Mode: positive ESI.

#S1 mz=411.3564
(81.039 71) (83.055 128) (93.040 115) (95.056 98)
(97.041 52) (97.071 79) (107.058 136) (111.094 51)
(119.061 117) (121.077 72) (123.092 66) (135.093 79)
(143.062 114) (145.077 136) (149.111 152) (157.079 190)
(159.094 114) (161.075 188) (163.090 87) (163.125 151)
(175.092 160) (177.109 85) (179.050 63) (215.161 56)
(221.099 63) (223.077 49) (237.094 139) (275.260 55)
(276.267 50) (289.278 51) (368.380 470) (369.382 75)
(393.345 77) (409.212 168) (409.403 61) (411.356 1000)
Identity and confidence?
Neutral losses: H2O to 393.345. Fragments with one fitting formula: 123.092 C7H11N2+, 119.061 C7H7N2+. No formula scored well. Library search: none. Eluted at 7.8 min.

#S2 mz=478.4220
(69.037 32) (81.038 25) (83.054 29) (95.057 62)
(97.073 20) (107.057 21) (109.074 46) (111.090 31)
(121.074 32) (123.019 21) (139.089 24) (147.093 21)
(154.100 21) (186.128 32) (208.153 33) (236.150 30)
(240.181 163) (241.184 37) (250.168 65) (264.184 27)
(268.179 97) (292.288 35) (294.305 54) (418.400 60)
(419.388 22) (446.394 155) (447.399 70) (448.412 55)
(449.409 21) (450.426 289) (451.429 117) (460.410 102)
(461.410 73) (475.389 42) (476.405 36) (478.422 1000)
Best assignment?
Neutral losses: H2O to 460.410, CO to 450.426, CH4O to 446.394, C2H4O2 to 418.400. Fragments with one fitting formula: 123.019 C5H3N2O2+. No formula scored well. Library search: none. Eluted at 7.8 min.

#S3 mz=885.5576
(184.117 16) (293.122 20) (533.247 23) (547.232 159) [C33H31N4O4+]
(548.228 31) (549.236 21) (559.351 27) (561.372 34) [C40H49O2+]
(575.261 113) (576.273 44) [C35H36N4O4+•] (579.266 32) (591.260 26) [C35H35N4O5+]
(593.271 82) (594.273 28) (606.243 52) (607.253 273) [C35H35N4O6+]
(608.254 58) (609.273 72) [C35H37N4O6+] (720.602 22) (825.529 51) [C53H69N4O4+ (loss of C2H4O2)]
(826.539 28) (827.546 52) [C53H71N4O4+ (loss of C2H2O2)] (857.562 32) (858.566 19)
(882.621 31) (882.667 50) (883.628 76) (885.557 1000) [precursor]
Annotation?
Likely formula C55H72N4O6 ([M+H]+, ion C55H73N4O6+). Likely class: Tetrapyrroles and derivatives. This scan alone may not settle the call. Eluted at 7.8 min.
Ranked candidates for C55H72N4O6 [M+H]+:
  C=CC1=C(C)C2=NC1=CC1=NC(=C(CC)C1=CO)C=c1[nH]c3c(c1C)C(=O)C(C(=O)OC)C=3C1=NC(=C2)C(C)C1CCC(=O)OCC=C(C)CCCC(C)CCCC(C)CCCC(C)C 0.30
  C=CC1=C(C)C2=NC1=CC1=NC(=CC3=NC4=C(C5=NC(=C2)C(C)C5CCC(=O)OCC=C(C)CCCC(C)CCCC(C)CCCC(C)C)C(O)(C(=O)OC)C(=O)C4=C3C)C(CC)=C1C 0.06
  C=CC1=C2C=C3N=C(C=c4[nH]c5c(c4C)C(=O)C(C(=O)OC)C=5C4=NC(=CC(=N2)C1=CO)C(C)C4CCC(=O)OCC=C(C)CCCC(C)CCCC(C)CCCC(C)C)C(CC)=C3C 0.03
  something else 0.61

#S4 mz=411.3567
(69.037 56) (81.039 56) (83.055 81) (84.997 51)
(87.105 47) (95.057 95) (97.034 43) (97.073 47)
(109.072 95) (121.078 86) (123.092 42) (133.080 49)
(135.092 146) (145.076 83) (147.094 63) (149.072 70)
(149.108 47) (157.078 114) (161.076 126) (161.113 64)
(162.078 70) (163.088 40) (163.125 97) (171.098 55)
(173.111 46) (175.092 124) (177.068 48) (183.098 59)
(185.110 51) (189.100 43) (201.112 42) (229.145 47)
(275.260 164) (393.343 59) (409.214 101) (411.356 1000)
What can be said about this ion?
Fragments with one fitting formula: 135.092 C8H11N2+, 123.092 C7H11N2+. No formula scored well. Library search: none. Eluted at 7.9 min.

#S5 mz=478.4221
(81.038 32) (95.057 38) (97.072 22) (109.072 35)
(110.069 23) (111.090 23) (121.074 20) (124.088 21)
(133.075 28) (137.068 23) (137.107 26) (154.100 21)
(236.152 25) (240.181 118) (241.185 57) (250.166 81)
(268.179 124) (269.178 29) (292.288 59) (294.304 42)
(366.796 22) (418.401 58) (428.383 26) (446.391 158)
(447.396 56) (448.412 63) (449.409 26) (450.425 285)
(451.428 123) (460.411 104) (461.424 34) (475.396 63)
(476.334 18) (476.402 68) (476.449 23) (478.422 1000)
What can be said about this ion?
Neutral losses: H2O to 460.411, C2H4O2 to 418.401. Fragments with one fitting formula: 137.107 C8H13N2+. No formula scored well. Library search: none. Eluted at 7.9 min.

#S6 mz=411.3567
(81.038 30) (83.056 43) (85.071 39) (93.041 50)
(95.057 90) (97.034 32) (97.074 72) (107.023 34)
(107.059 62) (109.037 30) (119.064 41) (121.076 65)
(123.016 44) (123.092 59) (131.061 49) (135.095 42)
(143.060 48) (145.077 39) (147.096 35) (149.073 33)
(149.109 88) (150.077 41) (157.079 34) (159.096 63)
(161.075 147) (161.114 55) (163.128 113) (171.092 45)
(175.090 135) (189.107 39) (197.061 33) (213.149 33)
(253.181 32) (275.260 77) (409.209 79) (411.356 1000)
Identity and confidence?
Fragments with one fitting formula: 171.092 C11H11N2+, 150.077 C5H12NO4+, 143.060 C9H7N2+, 121.076 C7H9N2+. No formula scored well. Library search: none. Eluted at 7.9 min.

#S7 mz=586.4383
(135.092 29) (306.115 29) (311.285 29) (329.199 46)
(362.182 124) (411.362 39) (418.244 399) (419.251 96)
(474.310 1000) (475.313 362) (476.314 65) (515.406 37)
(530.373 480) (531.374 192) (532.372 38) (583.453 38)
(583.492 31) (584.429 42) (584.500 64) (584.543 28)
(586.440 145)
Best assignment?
Tentative composition C36H61NO3P+. This scan alone may not settle the call. Eluted at 7.9 min.

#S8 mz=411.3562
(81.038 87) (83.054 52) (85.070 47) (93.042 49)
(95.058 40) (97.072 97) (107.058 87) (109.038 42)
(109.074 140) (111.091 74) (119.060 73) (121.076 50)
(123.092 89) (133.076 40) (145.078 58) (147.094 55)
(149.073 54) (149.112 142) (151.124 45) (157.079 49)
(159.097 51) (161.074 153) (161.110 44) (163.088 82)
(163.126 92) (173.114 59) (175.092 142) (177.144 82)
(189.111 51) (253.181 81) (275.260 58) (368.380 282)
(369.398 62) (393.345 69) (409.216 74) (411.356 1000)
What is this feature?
Neutral losses: H2O to 393.345. Fragments with one fitting formula: 123.092 C7H11N2+, 121.076 C7H9N2+. No formula scored well. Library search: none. Eluted at 7.8 min.

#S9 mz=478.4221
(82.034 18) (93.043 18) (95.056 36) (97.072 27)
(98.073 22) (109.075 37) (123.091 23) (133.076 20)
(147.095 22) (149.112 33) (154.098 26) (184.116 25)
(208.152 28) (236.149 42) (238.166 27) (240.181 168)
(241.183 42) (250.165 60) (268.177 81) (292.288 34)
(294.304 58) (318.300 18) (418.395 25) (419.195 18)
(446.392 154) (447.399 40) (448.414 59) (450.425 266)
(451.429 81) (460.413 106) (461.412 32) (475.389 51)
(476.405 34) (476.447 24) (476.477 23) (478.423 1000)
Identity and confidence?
No formula scored well. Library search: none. Eluted at 7.9 min.

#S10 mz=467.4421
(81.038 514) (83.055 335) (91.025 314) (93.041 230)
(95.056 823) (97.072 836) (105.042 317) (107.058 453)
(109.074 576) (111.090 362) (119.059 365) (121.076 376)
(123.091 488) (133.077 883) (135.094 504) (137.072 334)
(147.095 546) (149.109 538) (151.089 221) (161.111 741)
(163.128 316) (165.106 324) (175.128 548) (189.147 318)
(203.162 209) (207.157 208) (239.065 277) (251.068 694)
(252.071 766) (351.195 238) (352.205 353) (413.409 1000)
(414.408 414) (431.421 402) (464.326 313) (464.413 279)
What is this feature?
Neutral losses: 2 H2O to 431.421, 3 H2O to 413.409. Fragments with one fitting formula: 121.076 C7H9N2+. No formula scored well. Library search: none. Eluted at 7.6 min.

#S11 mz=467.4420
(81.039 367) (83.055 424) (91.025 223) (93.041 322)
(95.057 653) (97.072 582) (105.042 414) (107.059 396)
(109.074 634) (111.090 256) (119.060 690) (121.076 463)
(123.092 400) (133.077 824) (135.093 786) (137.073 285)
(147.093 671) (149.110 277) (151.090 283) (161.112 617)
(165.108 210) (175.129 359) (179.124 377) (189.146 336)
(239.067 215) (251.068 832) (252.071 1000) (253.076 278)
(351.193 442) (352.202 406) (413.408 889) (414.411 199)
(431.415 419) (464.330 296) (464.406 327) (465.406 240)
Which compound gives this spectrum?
Fragments with one fitting formula: 123.092 C7H11N2+, 121.076 C7H9N2+. No formula scored well. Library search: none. Eluted at 7.6 min.

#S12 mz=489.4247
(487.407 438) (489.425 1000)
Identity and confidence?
Formula candidates: C31H57N2S+ (69% of fragment height). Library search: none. Eluted at 7.6 min.

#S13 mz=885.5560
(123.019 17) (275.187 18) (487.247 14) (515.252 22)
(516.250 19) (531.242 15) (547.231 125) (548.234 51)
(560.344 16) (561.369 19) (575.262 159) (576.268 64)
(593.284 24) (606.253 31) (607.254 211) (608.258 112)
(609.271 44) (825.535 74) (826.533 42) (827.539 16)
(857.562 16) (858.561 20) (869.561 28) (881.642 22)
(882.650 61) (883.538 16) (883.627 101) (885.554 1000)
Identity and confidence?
Tentative composition C55H73N4O6+. This scan alone may not settle the call. Eluted at 7.8 min.

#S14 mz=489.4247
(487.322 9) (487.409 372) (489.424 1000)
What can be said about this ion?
Formula candidates: C31H57N2S+ (60% of fragment height). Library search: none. Eluted at 7.7 min.

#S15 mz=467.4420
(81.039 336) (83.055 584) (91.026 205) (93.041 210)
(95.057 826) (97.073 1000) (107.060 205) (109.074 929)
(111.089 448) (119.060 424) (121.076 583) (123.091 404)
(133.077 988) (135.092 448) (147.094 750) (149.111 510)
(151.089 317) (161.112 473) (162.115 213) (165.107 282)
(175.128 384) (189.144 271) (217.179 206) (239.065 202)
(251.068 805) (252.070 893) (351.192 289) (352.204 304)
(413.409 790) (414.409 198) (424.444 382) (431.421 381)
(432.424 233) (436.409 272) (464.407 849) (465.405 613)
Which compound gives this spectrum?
Neutral losses: 3 H2O to 413.409. Fragments with one fitting formula: 135.092 C8H11N2+, 121.076 C7H9N2+, 107.060 C6H7N2+. No formula scored well. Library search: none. Eluted at 7.6 min.

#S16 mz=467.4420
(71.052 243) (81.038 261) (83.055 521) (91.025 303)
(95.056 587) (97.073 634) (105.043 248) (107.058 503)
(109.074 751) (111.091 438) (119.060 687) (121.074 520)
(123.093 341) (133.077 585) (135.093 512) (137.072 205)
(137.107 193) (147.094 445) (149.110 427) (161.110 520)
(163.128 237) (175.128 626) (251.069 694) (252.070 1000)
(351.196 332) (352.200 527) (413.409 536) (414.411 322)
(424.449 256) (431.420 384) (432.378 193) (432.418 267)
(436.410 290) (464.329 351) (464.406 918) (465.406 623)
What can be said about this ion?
Neutral losses: 2 H2O to 431.420, 3 H2O to 413.409. Fragments with one fitting formula: 137.107 C8H13N2+. No formula scored well. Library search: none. Eluted at 7.7 min.

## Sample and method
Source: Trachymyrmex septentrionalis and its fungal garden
Instrument: impact HD
Extract: dichloromethane:methanol 2:1
Material: fungus garden
Latitude and longitude as deposited: 39.87 N, 74.53 W
Project: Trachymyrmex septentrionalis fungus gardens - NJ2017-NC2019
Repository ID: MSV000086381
